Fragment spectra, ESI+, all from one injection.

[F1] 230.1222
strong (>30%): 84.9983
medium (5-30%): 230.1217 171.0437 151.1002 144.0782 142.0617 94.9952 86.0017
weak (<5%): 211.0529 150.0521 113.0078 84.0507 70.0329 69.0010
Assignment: Tentative formulas, best first: C11H20NO2S+ 0.09. It comes off at 27 s.

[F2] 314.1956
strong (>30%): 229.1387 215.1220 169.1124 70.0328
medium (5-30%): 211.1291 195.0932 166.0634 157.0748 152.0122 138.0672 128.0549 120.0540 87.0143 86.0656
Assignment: Unassigned. It comes off at 85 s.

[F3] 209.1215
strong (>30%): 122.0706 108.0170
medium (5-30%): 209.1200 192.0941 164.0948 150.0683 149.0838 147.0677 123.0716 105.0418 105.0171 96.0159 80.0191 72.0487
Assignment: Neutral losses: NH3 to 192.0941. It comes off at 132 s.

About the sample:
Organism or sample type: Clitocybe odora
MS platform: impact HD
This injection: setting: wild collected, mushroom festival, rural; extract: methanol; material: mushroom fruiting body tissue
Title: Mount Pisgah Mushrooms 2019 Samples
